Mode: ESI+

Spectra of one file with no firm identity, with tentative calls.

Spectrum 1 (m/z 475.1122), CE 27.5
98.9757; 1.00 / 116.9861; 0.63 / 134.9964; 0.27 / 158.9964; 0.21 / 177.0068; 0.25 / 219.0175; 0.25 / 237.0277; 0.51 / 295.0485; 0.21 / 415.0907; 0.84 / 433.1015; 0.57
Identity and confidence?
Likely calcium adduct ion: CaC18H27O12+.

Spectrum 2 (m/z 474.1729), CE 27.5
132.0444; 0.24 = C8H6NO+ / 134.0600; 0.05 = C8H8NO+ / 151.0613; 0.11 = C6H7N4O+ / 194.0671; 0.05 = C7H8N5O2+ / 242.0921; 0.06 = C13H12N3O2+ / 257.1033; 0.05 = C13H13N4O2+ / 259.1188; 0.11 = C13H15N4O2+ / 302.1244; 0.17 / 345.1303; 1.00 = C15H17N6O4+ / 474.1729; 0.09 = C20H24N7O7+ precursor
Annotation?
Likely Folinic acid, Nc1nc(=O)c2c([nH]1)NCC(CNc1ccc(C(=O)NC(CCC(=O)O)C(=O)O)cc1)N2C=O (C20H23N7O7, [M+H]+).
Candidates for C20H23N7O7 [M+H]+, with the chance of each: Folinic acid, Nc1nc(=O)c2c([nH]1)NCC(CNc1ccc(C(=O)NC(CCC(=O)O)C(=O)O)cc1)N2C=O, p=71%; not listed, p=29%

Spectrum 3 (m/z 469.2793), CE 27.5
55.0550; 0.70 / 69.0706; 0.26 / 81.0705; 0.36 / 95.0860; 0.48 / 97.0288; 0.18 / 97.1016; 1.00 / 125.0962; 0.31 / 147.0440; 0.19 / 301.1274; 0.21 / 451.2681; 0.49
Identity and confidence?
Neutral losses: H2O to 451.2681. Low-mass fragments fit 125.0962 C8H13O+, 97.1016 C7H13+, 97.0288 C5H5O2+, 95.0860 C7H11+.

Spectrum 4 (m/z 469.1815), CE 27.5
69.0342; 0.10 = C4H5O+ / 71.0498; 0.06 = C4H7O+ / 81.0340; 0.09 = C5H5O+ / 99.0445; 0.06 = C5H7O2+ / 145.0758; 0.05 = C9H9N2+ / 173.0709; 0.12 = C10H9N2O+ / 175.0868; 0.05 = C10H11N2O+ / 191.0813; 1.00 = C10H11N2O2+ / 307.1283; 0.59 = C15H19N2O5+ / 325.1390; 0.17 = C15H21N2O6+
Annotation?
Tentative composition C21H29N2O10+.

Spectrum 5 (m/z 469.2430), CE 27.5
69.0342; 0.71 = C4H5O+ / 81.0705; 1.00 = C6H9+ / 85.0290; 0.85 = C4H5O2+ / 93.0703; 0.86 = C7H9+ / 95.0859; 0.88 = C7H11+ / 105.0704; 0.89 = C8H9+ / 107.0859; 0.79 = C8H11+ / 109.1013; 0.72 = C8H13+ / 119.0856; 0.85 = C9H11+ / 133.1013; 0.71 = C10H13+
What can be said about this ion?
Likely formula C24H36O9 ([M+H]+, ion C24H37O9+).

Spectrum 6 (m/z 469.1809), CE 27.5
69.0342; 0.10 = C4H5O+ / 81.0341; 0.24 = C5H5O+ / 99.0444; 0.12 = C5H7O2+ / 173.0709; 0.09 = C10H9N2O+ / 175.0867; 0.10 = C10H11N2O+ / 191.0813; 1.00 = C10H11N2O2+ / 307.1284; 0.33 = C15H19N2O5+ / 325.1389; 0.28 = C15H21N2O6+ / 415.1494; 0.10 = C21H23N2O7+ (3 H2O lost) / 433.1598; 0.10 = C21H25N2O8+ (2 H2O lost)
What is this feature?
Tentative composition C21H29N2O10+.

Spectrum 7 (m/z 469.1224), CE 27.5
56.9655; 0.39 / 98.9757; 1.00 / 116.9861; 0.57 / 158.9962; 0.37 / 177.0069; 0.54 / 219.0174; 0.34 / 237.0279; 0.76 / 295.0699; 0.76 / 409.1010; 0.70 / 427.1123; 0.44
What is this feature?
Likely calcium adduct ion: CaC13H32NO12Cl+.

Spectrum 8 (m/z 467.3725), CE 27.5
55.0551; 0.14 = C4H7+ / 57.0707; 0.34 = C4H9+ / 67.0550; 1.00 = C5H7+ / 71.0862; 0.26 = C5H11+ / 81.0705; 0.26 = C6H9+ / 83.0861; 0.16 = C6H11+ / 95.0860; 0.25 = C7H11+ / 109.1014; 0.80 = C8H13+ / 173.1172; 0.29 = C9H17O3+ / 467.3730; 0.83 = C28H51O5+ precursor
Annotation?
Tentative composition C28H51O5+.

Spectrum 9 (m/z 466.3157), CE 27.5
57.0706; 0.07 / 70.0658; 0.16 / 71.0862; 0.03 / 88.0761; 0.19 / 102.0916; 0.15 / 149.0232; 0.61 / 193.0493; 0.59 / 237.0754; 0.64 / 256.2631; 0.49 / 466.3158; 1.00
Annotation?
Tentative formulas, best first: C26H44NO6+ (score 0.86, explains 72%). Assuming C26H44NO6+: peaks explained: 256.2631 C16H34NO+, 237.0754 C12H13O5+, 193.0493 C10H9O4+, 149.0232 C8H5O3+, 102.0916 C5H12NO+, 88.0761 C4H10NO+, 71.0862 C5H11+, 70.0658 C4H8N+, 57.0706 C4H9+.

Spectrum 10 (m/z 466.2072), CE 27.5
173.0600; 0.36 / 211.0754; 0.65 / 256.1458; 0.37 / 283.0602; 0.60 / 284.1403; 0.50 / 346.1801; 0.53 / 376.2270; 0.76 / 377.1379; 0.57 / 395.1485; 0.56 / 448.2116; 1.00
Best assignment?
No annotation.

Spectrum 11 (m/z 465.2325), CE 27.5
81.0705; 0.50 = C6H9+ / 105.0701; 0.24 = C8H9+ / 119.0855; 0.18 = C9H11+ / 121.1013; 0.17 = C9H13+ / 123.1170; 0.23 = C9H15+ / 147.1166; 0.50 = C11H15+ / 165.1273; 0.22 = C11H17O+ / 267.1590; 0.32 = C15H23O4+ / 285.1692; 0.96 = C15H25O5+ / 303.0497; 1.00
Identity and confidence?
Likely formula C21H36O11 ([M+H]+, ion C21H37O11+).

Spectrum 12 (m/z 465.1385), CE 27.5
127.0390; 0.23 = C6H7O3+ / 137.0596; 1.00 = C8H9O2+ / 145.0283; 0.31 = C9H5O2+ / 177.0544; 0.70 = C10H9O3+ / 285.1231; 0.25 / 297.0746; 0.15 = C17H13O5+ / 303.0495; 0.44 = C15H11O7+ / 303.1335; 0.17 / 327.0860; 0.28 = C18H15O6+ / 369.0969; 0.18 = C20H17O7+ (C2H8O4 lost)
Which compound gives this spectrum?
Likely formula C22H24O11 ([M+H]+, ion C22H25O11+).

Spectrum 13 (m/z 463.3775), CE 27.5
69.0706; 0.81 = C5H9+ / 81.0706; 0.74 = C6H9+ / 93.0704; 0.66 = C7H9+ / 95.0860; 1.00 = C7H11+ / 107.0856; 0.70 = C8H11+ / 109.1014; 0.46 = C8H13+ / 119.0856; 0.56 = C9H11+ / 121.1012; 0.49 = C9H13+ / 145.1012; 0.50 = C11H13+ / 445.3669; 0.53 = C29H49O3+ (H2O lost)
Identity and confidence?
Likely formula C29H50O4 ([M+H]+, ion C29H51O4+).

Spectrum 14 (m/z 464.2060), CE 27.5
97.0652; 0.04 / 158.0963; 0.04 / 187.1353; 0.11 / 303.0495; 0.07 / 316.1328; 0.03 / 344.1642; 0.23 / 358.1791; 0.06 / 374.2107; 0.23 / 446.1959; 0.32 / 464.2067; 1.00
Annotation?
Neutral losses: H2O to 446.1959. Tentative formulas, best first: C27H30NO6+ (score 0.81, explains 94%); C19H34N3O8S+ (score 0.18, explains 94%). Assuming C27H30NO6+: assigned ions: 446.1959 C27H28NO5+, 374.2107 C25H28NO2+, 358.1791 C24H24NO2+, 344.1642 C23H22NO2+, 316.1328 C21H18NO2+, 158.0963 C11H12N+, 97.0652 C6H9O+.

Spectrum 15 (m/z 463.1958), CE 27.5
67.0550; 0.87 = C5H7+ / 79.0548; 0.68 = C6H7+ / 81.0705; 1.00 = C6H9+ / 91.0547; 0.59 = C7H7+ / 93.0704; 0.82 = C7H9+ / 95.0859; 0.32 = C7H11+ / 105.0703; 0.31 = C8H9+ / 107.0858; 0.44 = C8H11+ / 133.1011; 0.34 = C10H13+ / 149.1324; 0.45 = C11H17+
Identity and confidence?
Tentative composition C24H31O9+.

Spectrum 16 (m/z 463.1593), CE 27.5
137.0596; 0.23 = C8H9O2+ / 151.0388; 0.36 = C8H7O3+ / 163.0389; 0.32 = C9H7O3+ / 165.0547; 0.38 = C9H9O3+ / 167.0702; 0.77 = C9H11O3+ / 189.0544; 0.18 = C11H9O3+ / 285.0964; 0.65 = C13H17O7+ / 405.0601; 1.00 / 435.1068; 0.31 / 463.1599; 0.36 = C23H27O10+ precursor
Best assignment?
Tentative composition C23H27O10+.

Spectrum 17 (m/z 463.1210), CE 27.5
85.0290; 0.02 = C4H5O2+ / 94.0655; 0.03 / 97.0288; 0.03 = C5H5O2+ / 98.9755; 0.02 / 180.9743; 0.06 / 198.9852; 0.13 = C5H4NaO7+ / 216.9949; 0.03 = C5H6NaO8+ / 240.9958; 0.04 = C7H6NaO8+ / 283.0056; 0.04 = C9H8NaO9+ / 463.1205; 1.00 = C20H24NaO11+ precursor
Best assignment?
Tentative composition C20H24NaO11+.

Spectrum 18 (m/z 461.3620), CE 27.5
55.0551; 0.10 = C4H7+ / 67.0549; 0.19 = C5H7+ / 69.0707; 0.12 = C5H9+ / 81.0704; 0.33 = C6H9+ / 95.0860; 0.20 = C7H11+ / 109.1014; 0.14 = C8H13+ / 137.0960; 0.10 = C9H13O+ / 149.0962; 0.12 = C10H13O+ / 165.0910; 1.00 = C10H13O2+ / 443.3516; 0.11 = C29H47O3+ (H2O lost)
Annotation?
[M+H]+ of C29H48O4; a weak lead is 13'-carboxy-alpha-tocopherol, Cc1c(C)c2c(c(C)c1O)CCC(C)(CCCC(C)CCCC(C)CCCC(C)C(=O)O)O2 or something close to it. Likely class: Prenol lipids.
Candidates for C29H48O4 [M+H]+, with the chance of each: 13'-carboxy-alpha-tocopherol, Cc1c(C)c2c(c(C)c1O)CCC(C)(CCCC(C)CCCC(C)CCCC(C)C(=O)O)O2, p=53%; not listed, p=47%

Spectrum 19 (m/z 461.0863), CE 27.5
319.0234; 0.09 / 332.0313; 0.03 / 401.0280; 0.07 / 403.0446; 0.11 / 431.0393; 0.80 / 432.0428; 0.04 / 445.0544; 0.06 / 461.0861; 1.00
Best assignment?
Tentative formulas, best first: C25H17O9+ (score 0.86, explains 86%).

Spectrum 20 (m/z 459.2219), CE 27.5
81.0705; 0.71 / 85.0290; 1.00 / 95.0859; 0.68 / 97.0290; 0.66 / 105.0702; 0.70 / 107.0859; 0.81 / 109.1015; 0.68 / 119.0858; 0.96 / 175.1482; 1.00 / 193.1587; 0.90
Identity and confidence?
Low-mass fragments fit 119.0858 C9H11+, 109.1015 C8H13+, 107.0859 C8H11+, 105.0702 C8H9+, 97.0290 C5H5O2+, 95.0859 C7H11+.

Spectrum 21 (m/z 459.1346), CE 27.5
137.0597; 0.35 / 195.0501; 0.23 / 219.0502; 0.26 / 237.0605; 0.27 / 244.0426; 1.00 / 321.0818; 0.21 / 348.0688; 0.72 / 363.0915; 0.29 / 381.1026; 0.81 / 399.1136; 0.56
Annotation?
Neutral losses: C2H4O2 to 399.1136. Tentative formulas, best first: C16H27O15+ (score 0.73, explains 86%). Assuming C16H27O15+: fragments: 399.1136 C14H23O13+, 381.1026 C14H21O12+, 363.0915 C14H19O11+, 321.0818 C12H17O10+, 237.0605 C8H13O8+, 219.0502 C8H11O7+, 195.0501 C6H11O7+, 137.0597 C8H9O2+.

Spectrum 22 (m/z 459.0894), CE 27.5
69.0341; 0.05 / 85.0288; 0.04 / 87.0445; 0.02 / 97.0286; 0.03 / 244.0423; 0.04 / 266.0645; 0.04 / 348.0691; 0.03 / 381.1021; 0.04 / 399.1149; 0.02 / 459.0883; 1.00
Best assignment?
Low-mass fragments fit 97.0286 C5H5O2+, 87.0445 C4H7O2+, 85.0288 C4H5O2+.

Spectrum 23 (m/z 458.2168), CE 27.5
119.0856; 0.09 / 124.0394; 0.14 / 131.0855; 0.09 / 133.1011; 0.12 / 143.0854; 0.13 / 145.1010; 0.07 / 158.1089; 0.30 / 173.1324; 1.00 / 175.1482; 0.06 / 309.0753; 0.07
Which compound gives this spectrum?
Tentative formulas, best first: C25H32NO7+ (score 0.78, explains 82%). Assuming C25H32NO7+: peaks explained: 175.1482 C13H19+, 173.1324 C13H17+, 145.1010 C11H13+, 143.0854 C11H11+, 133.1011 C10H13+, 131.0855 C10H11+, 124.0394 C6H6NO2+, 119.0856 C9H11+.

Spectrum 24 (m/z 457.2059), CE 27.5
69.0342; 0.31 = C4H5O+ / 81.0704; 0.34 = C6H9+ / 85.0290; 0.42 = C4H5O2+ / 95.0495; 1.00 = C6H7O+ / 97.0289; 0.32 = C5H5O2+ / 99.0444; 0.33 = C5H7O2+ / 127.0390; 0.37 = C6H7O3+ / 153.0905; 0.31 = C9H13O2+ / 191.1430; 0.28 = C13H19O+ / 209.1531; 0.59 = C13H21O2+
What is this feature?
Likely formula C22H32O10 ([M+H]+, ion C22H33O10+).
Candidates for C22H32O10 [M+H]+, with the chance of each: CC1=CC(=O)CC(C)(C)C1C=CC(C)OC1OC(COC(=O)CC(=O)O)C(O)C(O)C1O (in silico), p=11%; not listed, p=89%

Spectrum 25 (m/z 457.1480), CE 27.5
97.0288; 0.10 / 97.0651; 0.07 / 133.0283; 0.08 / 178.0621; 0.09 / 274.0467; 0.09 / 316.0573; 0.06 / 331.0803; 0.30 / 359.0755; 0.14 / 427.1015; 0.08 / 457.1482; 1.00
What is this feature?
Tentative formulas, best first: C24H25O9+ (score 0.82, explains 96%). If right, neutral C24H24O9, [M+H]+. Assuming C24H25O9+: assigned ions: 427.1015 C22H19O9+, 359.0755 C18H15O8+, 331.0803 C17H15O7+, 133.0283 C8H5O2+, 97.0651 C6H9O+, 97.0288 C5H5O2+.

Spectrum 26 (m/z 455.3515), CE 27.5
81.0705; 0.32 = C6H9+ / 91.0547; 0.40 = C7H7+ / 95.0860; 0.32 = C7H11+ / 107.0858; 0.24 = C8H11+ / 109.1015; 0.28 = C8H13+ / 119.0493; 0.44 = C8H7O+ / 121.1015; 0.21 = C9H13+ / 147.0440; 0.35 = C9H7O2+ / 175.0389; 0.63 = C10H7O3+ / 207.0651; 1.00
Identity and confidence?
Ion formula C30H47O3+; adduct and structure open. Likely class: Prenol lipids.

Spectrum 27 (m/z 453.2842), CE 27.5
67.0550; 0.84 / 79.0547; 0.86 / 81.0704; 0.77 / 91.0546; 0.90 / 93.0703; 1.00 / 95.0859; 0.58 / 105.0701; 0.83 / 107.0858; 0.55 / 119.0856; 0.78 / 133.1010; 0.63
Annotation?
Tentative formulas, best first: C25H41O7+ (score 0.84, explains 94%). Assuming C25H41O7+: assigned ions: 133.1010 C10H13+, 119.0856 C9H11+, 107.0858 C8H11+, 105.0701 C8H9+, 95.0859 C7H11+, 93.0703 C7H9+, 91.0546 C7H7+, 81.0704 C6H9+, 79.0547 C6H7+, 67.0550 C5H7+.

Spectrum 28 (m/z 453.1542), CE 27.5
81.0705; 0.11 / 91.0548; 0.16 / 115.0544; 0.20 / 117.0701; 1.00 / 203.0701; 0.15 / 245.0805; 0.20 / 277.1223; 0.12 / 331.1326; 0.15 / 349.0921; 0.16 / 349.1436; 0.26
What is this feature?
Neutral losses: C6H8O6 to 277.1223. Tentative formulas, best first: C25H25O8+ (score 0.87, explains 84%). Assuming C25H25O8+: fragments: 349.1436 C22H21O4+, 349.0921 C17H17O8+, 331.1326 C22H19O3+, 277.1223 C19H17O2+, 245.0805 C14H13O4+, 203.0701 C12H11O3+, 117.0701 C9H9+, 115.0544 C9H7+, 91.0548 C7H7+, 81.0705 C6H9+.

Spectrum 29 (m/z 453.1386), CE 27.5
85.0288; 0.05 = C4H5O2+ / 107.0493; 0.07 = C7H7O+ / 123.0441; 1.00 = C7H7O2+ / 135.0439; 0.40 = C8H7O2+ / 147.0441; 0.05 = C9H7O2+ / 163.0387; 0.47 = C9H7O3+ / 177.0545; 0.07 = C10H9O3+ / 269.0798; 0.05 = C16H13O4+ / 297.0753; 0.13 / 315.0862; 0.05 = C17H15O6+
Identity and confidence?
[M+H]+ of C21H24O11; a weak lead is O=C(c1ccc(O)c(C2OC(CO)C(O)C(O)C2O)c1O)C(O)Cc1ccc(O)c(O)c1 or something close to it. Likely class: Linear 1,3-diarylpropanoids.
Candidates for C21H24O11 [M+H]+, with the chance of each: O=C(c1ccc(O)c(C2OC(CO)C(O)C(O)C2O)c1O)C(O)Cc1ccc(O)c(O)c1, p=46%; not listed, p=54%

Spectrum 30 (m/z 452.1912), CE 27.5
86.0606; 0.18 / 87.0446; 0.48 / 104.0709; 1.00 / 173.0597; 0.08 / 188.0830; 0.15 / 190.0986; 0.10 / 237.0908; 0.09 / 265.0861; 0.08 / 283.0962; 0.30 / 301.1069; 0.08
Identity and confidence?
Low-mass fragments fit 104.0709 C4H10NO2+, 87.0446 C4H7O2+, 86.0606 C4H8NO+.
